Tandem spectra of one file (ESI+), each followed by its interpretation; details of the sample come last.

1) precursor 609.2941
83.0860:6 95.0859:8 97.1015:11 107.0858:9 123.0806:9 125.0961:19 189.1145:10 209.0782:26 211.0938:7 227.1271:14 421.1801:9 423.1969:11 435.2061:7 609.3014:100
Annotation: Low-mass fragments fit 107.0858 C8H11+, 97.1015 C7H13+, 95.0859 C7H11+, 83.0860 C6H11+. No confident formula. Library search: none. RT = 4.6 min

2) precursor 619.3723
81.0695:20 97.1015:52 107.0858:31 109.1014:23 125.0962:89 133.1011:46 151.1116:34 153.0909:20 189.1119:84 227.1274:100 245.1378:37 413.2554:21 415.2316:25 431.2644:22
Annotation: Low-mass fragments fit 133.1011 C10H13+, 109.1014 C8H13+, 107.0858 C8H11+, 97.1015 C7H13+, 81.0695 C6H9+. No confident formula. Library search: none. RT = 4.6 min

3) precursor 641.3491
81.0704:8[C6H9+] 93.0704:9[C7H9+] 95.0859:8[C7H11+] 97.1015:11[C7H13+] 107.0858:13[C8H11+] 109.1013:9[C8H13+] 123.0807:8 125.0961:21 149.0960:7 189.1145:14 211.0941:9[C9H16NaO4+] 227.1269:31[C12H19O4+] 453.2461:14 641.3509:100[precursor]
Annotation: Best ion formula, uncertain: C31H54NaO12+. RT = 4.6 min

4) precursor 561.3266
83.0860:62[C6H11+] 97.1015:62[C7H13+] 111.0806:31[C7H11O+] 125.0961:100 175.0963:51[C8H15O4+] 189.1119:95[C9H17O4+] 213.1118:48[C11H17O4+] 227.1274:95[C12H19O4+] 245.1377:36[C12H21O5+] 355.2109:43[C19H31O6+] 373.2216:46[C19H33O7+ loss of C9H16O4] 387.2373:28[C20H35O7+ loss of C8H14O4] 401.2162:32[C20H33O8+ loss of C8H16O3] 525.3049:33[C28H45O9+ loss of 2 H2O]
Annotation: Best ion formula, uncertain: C28H49O11+. RT = 4.7 min

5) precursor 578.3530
83.0860:50[C6H11+] 97.1015:52[C7H13+] 125.0961:88 175.0964:53[C8H15O4+] 189.1119:94[C9H17O4+] 213.1119:54[C11H17O4+] 227.1274:100[C12H19O4+] 245.1378:40[C12H21O5+] 355.2109:49[C19H31O6+] 373.2215:60[C19H33O7+] 387.2372:37[C20H35O7+ loss of C8H17NO4] 401.2164:37[C20H33O8+ loss of C8H19NO3] 525.3048:47[C28H45O9+ loss of 2 H2O + NH3] 543.3157:41[C28H47O10+ loss of H2O + NH3]
Annotation: Best ion formula, uncertain: C28H52NO11+. RT = 4.7 min

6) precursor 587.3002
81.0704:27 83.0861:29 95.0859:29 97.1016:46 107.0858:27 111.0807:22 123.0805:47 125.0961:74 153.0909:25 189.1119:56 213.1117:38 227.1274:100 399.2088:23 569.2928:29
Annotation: Mass differences fit H2O to 569.2928. Formula candidates: C36H43O7+ (score 0.79, explains 92%). If C36H43O7+: main product ions: 569.2928 C36H41O6+, 227.1274 C12H19O4+, 213.1117 C11H17O4+, 189.1119 C9H17O4+, 111.0807 C7H11O+, 107.0858 C8H11+, 97.1016 C7H13+, 95.0859 C7H11+, 83.0861 C6H11+, 81.0704 C6H9+. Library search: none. RT = 4.7 min

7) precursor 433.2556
81.0704:5[C6H9+] 93.0703:5[C7H9+] 95.0859:5[C7H11+] 99.0444:5[C5H7O2+] 107.0859:6[C8H11+] 109.0650:4[C7H9O+] 109.1014:5[C8H13+] 121.1014:4 123.0805:4 125.0962:8 133.0648:9[C9H9O+] 134.0681:4 291.1611:6 433.2567:100[precursor]
Annotation: Likely formula C23H38O6 ([M+Na]+, ion C23H38NaO6+). Another ion of the same compound would help confirm this. (p = 0.81). RT = 4.7 min

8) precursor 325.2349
81.0704:14[C6H9+] 93.0703:24[C7H9+] 95.0859:17[C7H11+] 98.9845:100 107.0857:20[C8H11+] 109.1014:14[C8H13+] 121.1012:17 127.1117:15[C8H15O+ loss of C11H18O3] 135.0803:18 147.1166:21[C11H15+ loss of C8H18O4] 153.0908:25 174.9919:20 207.1376:16[C13H19O2+ loss of C6H14O2] 289.2207:21
Annotation: Best ion formula, uncertain: C19H33O4+. Another ion of the same compound would help confirm this. (p = 0.64). RT = 4.7 min

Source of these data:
Listed for the study as a whole: Homo sapiens, environmental samples
Acquired on: Orbitrap (Q-Exactive)
Study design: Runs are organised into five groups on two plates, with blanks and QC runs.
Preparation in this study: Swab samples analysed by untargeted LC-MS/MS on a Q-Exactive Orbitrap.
Sample: material: swab
